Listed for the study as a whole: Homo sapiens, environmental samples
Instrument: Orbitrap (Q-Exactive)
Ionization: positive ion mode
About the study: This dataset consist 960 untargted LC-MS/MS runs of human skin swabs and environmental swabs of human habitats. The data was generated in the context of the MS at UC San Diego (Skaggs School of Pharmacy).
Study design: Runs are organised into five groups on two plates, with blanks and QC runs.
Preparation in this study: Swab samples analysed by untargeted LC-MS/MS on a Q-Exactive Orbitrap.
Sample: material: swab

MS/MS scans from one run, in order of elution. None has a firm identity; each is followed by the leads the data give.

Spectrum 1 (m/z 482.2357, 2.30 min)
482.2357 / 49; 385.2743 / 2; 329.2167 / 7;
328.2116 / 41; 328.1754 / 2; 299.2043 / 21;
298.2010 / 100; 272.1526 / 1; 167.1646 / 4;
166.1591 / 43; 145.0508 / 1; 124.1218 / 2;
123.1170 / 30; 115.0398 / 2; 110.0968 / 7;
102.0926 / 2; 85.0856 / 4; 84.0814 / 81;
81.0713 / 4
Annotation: Ion C22H37NNaO9+, likely [M+Na]+ of C22H37NO9; structure open. Another ion of the same compound would help confirm this.
Peak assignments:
- m/z 482.2357 C22H37NNaO9+ (precursor)
- m/z 166.1591 C11H20N+
- m/z 110.0968 C7H12N+
- m/z 84.0814 C5H10N+

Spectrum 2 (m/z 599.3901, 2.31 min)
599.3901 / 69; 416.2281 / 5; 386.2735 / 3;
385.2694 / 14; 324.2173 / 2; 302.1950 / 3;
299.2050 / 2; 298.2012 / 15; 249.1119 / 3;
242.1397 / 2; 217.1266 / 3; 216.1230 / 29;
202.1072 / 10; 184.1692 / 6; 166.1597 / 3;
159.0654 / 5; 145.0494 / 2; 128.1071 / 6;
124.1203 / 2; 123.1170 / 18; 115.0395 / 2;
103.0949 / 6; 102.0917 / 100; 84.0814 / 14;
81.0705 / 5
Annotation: Low-mass fragments fit 102.0917 C5H12NO+, 84.0814 C5H10N+. No formula scored well. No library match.

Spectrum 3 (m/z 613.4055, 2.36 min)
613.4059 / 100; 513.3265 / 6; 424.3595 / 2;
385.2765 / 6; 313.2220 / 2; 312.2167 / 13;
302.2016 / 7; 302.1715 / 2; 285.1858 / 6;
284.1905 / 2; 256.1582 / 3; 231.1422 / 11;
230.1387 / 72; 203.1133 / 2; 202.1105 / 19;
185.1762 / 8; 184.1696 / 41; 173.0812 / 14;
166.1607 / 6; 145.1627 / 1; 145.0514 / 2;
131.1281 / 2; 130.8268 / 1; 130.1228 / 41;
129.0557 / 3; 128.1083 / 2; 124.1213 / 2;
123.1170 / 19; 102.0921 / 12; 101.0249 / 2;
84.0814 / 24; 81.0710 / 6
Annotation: Best ion formula, uncertain: C32H57N2O9+. This scan alone may not settle the call.
Peak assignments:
- m/z 613.4059 C32H57N2O9+ (precursor)
- m/z 312.2167 C17H30NO4+
- m/z 285.1858 C19H25O2+
- m/z 230.1387 C11H20NO4+
- m/z 202.1105 C12H14N2O+•
- m/z 184.1696 C11H22NO+
- m/z 173.0812 C8H13O4+
- m/z 130.1228 C7H16NO+
- m/z 129.0557 C6H9O3+
- m/z 102.0921 C5H12NO+
- m/z 84.0814 C5H10N+
- m/z 81.0710 C6H9+
Chance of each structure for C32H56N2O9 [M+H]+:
- CCOC(=O)CCC(=O)OCCN1C(C)(C)CC(OC(=O)CCC(=O)OC2CC(C)(C)N(CCO)C(C)(C)C2)CC1(C)C (in silico) (0.10)
- something else (0.90)

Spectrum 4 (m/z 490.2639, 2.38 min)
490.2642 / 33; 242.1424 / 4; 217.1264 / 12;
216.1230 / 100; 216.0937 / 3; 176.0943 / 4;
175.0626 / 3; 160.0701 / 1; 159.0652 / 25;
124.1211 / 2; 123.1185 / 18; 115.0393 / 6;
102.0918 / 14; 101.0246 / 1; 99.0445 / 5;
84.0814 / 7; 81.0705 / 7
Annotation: Best ion formula, uncertain: C23H40NO10+. This scan alone may not settle the call.
Peak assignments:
- m/z 490.2642 C23H40NO10+ (precursor)
- m/z 216.1230 C10H18NO4+
- m/z 159.0652 C7H11O4+
- m/z 115.0393 C5H7O3+
- m/z 102.0918 C5H12NO+
- m/z 99.0445 C5H7O2+
- m/z 84.0814 C5H10N+
- m/z 81.0705 C6H9+

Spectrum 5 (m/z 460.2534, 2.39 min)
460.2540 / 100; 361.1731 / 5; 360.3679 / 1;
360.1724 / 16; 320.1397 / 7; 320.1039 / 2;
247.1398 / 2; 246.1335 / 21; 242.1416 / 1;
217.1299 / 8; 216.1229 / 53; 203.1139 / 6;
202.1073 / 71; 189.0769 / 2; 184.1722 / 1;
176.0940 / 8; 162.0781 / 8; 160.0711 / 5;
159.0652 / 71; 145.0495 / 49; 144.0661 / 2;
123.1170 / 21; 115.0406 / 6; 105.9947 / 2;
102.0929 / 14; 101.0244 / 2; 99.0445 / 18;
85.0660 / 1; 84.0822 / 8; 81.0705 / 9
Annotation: Ion C22H38NO9+, likely [M+H]+ of C22H37NO9; structure open. This scan alone may not settle the call.
Peak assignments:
- m/z 460.2540 C22H38NO9+ (precursor)
- m/z 246.1335 C11H20NO5+
- m/z 216.1229 C10H18NO4+
- m/z 202.1073 C9H16NO4+
- m/z 159.0652 C7H11O4+
- m/z 145.0495 C6H9O4+
- m/z 99.0445 C5H7O2+
- m/z 81.0705 C6H9+
Chance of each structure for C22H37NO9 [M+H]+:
- COC(=O)CCC(=O)OCCOC(=O)CCC(=O)OCCN1C(C)(C)CC(O)CC1(C)C (in silico) (0.13)
- something else (0.87)

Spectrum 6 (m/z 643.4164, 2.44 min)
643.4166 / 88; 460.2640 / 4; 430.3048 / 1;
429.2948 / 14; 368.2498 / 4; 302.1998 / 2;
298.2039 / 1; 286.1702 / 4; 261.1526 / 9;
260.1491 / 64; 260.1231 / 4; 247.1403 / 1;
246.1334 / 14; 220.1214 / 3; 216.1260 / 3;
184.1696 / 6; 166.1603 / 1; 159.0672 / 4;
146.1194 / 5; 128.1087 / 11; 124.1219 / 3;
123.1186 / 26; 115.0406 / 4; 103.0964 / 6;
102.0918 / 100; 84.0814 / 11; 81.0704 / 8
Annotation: Low-mass fragments fit 102.0918 C5H12NO+, 84.0814 C5H10N+, 81.0704 C6H9+. No formula scored well. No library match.

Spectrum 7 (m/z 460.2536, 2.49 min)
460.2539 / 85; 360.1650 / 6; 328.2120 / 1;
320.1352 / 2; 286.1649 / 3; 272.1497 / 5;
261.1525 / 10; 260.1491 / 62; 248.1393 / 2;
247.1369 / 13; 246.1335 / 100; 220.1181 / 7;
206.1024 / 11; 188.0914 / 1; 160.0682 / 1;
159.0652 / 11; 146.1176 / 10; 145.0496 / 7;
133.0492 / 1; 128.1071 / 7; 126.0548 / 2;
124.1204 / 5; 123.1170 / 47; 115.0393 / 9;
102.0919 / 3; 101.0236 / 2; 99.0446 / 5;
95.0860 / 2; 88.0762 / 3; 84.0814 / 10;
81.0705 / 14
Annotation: Ion C22H38NO9+, likely [M+H]+ of C22H37NO9; structure open. This scan alone may not settle the call.
Peak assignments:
- m/z 460.2539 C22H38NO9+ (precursor)
- m/z 360.1650 C16H26NO8+
- m/z 272.1497 C13H22NO5+
- m/z 260.1491 C12H22NO5+
- m/z 246.1335 C11H20NO5+
- m/z 220.1181 C9H18NO5+
- m/z 206.1024 C8H16NO5+
- m/z 159.0652 C7H11O4+
- m/z 146.1176 C7H16NO2+
- m/z 145.0496 C6H9O4+
- m/z 128.1071 C7H14NO+
- m/z 115.0393 C5H7O3+
- m/z 99.0446 C5H7O2+
- m/z 84.0814 C5H10N+
- m/z 81.0705 C6H9+
Chance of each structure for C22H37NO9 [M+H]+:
- COC(=O)CCC(=O)OCCOC(=O)CCC(=O)OCCN1C(C)(C)CC(O)CC1(C)C (in silico) (0.13)
- something else (0.87)

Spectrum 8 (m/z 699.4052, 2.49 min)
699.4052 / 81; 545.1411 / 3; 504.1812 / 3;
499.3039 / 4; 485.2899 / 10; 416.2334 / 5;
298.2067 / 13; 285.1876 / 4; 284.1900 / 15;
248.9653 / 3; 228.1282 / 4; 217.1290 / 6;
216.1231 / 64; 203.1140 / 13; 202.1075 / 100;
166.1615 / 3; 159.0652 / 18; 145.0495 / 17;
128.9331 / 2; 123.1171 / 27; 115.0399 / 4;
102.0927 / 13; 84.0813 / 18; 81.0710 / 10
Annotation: Low-mass fragments fit 84.0813 C5H10N+, 81.0710 C6H9+. Often a marker: 84.0813 (lysine or pipecolate immonium); isomers are possible. No formula scored well. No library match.

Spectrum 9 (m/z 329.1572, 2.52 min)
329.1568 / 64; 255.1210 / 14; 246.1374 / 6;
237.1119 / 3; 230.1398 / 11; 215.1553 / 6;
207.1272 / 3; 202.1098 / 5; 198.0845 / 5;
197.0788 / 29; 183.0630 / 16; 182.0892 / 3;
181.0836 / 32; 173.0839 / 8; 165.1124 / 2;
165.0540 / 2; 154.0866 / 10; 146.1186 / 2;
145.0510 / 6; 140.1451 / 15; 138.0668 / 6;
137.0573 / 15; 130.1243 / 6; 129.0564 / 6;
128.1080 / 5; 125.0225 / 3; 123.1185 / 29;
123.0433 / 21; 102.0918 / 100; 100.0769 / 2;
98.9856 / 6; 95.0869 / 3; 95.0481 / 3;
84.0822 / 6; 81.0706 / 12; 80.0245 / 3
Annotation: Best ion formula, uncertain: C14H26NaO7+. This scan alone may not settle the call.

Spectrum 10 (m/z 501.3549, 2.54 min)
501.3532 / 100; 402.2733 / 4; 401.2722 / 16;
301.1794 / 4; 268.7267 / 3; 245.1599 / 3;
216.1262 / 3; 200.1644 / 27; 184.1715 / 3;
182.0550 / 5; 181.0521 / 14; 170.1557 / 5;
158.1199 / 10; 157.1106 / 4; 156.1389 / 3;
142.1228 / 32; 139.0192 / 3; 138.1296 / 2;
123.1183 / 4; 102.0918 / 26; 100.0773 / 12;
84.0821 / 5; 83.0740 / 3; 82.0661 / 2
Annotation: Low-mass fragments fit 156.1389 C9H18NO+, 102.0918 C5H12NO+, 82.0661 C5H8N+. No formula scored well. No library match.

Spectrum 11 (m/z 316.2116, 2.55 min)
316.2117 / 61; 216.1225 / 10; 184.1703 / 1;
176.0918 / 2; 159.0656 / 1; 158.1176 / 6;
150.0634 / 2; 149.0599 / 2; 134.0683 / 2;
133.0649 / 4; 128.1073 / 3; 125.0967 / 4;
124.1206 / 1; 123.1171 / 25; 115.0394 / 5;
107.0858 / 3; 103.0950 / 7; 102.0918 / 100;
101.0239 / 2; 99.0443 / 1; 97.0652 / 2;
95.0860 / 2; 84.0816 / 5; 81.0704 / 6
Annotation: Ion C16H30NO5+, likely [M+H]+ of C16H29NO5; structure open. Class: Fatty Acyls.
Peak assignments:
- m/z 316.2117 C16H30NO5+ (precursor)
- m/z 158.1176 C8H16NO2+
- m/z 115.0394 C5H7O3+
- m/z 102.0918 C5H12NO+
- m/z 84.0816 C5H10N+
- m/z 81.0704 C6H9+
Chance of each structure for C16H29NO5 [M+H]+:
- COC(=O)CCC(=O)OCCN1C(C)(C)CC(O)CC1(C)C (0.11)
- CC1(C)CC(OC(=O)CCCC(=O)O)CC(C)(C)N1CCO (in silico) (0.03)
- COC(=O)CCC(=O)OC1CC(C)(C)N(CCO)C(C)(C)C1 (in silico) (0.03)
- something else (0.83)

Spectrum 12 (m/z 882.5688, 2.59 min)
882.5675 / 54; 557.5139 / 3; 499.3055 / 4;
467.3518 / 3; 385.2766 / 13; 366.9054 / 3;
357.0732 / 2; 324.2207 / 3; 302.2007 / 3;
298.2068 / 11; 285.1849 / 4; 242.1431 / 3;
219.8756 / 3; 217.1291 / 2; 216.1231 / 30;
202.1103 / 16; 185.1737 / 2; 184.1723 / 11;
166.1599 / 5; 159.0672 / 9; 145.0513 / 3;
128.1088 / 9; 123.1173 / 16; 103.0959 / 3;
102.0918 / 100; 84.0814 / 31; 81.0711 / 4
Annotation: Low-mass fragments fit 166.1599 C11H20N+, 102.0918 C5H12NO+, 84.0814 C5H10N+. Often a marker: 84.0814 (lysine or pipecolate immonium); isomers are possible. No formula scored well. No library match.

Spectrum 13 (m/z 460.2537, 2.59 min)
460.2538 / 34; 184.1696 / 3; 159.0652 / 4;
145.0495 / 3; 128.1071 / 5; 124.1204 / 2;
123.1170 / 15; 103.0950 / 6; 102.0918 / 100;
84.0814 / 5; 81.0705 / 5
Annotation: Best ion formula, uncertain: C22H38NO9+. This scan alone may not settle the call.
Peak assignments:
- m/z 460.2538 C22H38NO9+ (precursor)
- m/z 159.0652 C7H11O4+
- m/z 128.1071 C7H14NO+
- m/z 102.0918 C5H12NO+
- m/z 84.0814 C5H10N+
- m/z 81.0705 C6H9+
Chance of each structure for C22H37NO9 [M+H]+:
- COC(=O)CCC(=O)OCCOC(=O)CCC(=O)OCCN1C(C)(C)CC(O)CC1(C)C (in silico) (0.11)
- something else (0.89)

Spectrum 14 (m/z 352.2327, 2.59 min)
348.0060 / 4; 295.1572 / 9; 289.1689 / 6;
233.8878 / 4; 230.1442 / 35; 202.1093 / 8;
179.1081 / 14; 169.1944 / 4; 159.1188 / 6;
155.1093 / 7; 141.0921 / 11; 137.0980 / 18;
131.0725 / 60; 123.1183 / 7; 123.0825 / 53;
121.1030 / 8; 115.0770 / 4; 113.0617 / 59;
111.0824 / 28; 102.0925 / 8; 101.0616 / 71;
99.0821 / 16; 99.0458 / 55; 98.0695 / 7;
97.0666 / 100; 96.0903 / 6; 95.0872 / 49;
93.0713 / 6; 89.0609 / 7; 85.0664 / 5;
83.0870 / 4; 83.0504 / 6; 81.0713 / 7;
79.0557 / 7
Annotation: Low-mass fragments fit 141.0921 C8H13O2+, 102.0925 C5H12NO+, 89.0609 C4H9O2+. No formula scored well. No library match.

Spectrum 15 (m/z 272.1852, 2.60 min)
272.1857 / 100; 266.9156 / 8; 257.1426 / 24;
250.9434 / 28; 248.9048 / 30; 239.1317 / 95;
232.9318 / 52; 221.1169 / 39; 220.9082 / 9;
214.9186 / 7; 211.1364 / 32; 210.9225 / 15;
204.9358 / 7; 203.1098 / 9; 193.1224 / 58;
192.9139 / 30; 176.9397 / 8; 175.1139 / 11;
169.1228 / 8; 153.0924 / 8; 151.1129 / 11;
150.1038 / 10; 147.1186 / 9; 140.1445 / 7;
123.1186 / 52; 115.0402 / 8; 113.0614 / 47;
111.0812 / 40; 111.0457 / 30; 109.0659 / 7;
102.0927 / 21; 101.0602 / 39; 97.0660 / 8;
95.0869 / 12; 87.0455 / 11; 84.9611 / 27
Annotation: Best ion formula, uncertain: C14H26NO4+. Some main peaks are unassigned, so the spectrum may be mixed.

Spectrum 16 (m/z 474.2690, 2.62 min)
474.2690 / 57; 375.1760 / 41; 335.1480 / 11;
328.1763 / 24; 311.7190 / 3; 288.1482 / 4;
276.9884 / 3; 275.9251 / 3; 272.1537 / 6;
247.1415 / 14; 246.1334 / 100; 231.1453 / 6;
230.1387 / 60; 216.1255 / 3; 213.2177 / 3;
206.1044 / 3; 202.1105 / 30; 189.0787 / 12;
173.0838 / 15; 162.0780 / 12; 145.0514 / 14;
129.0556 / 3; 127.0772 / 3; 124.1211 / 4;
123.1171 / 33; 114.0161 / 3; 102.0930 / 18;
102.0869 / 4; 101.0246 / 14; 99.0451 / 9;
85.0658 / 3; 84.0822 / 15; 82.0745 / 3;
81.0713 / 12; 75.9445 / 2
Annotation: Low-mass fragments fit 145.0514 C7H5N4+, 99.0451 C5H7O2+. No formula scored well. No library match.
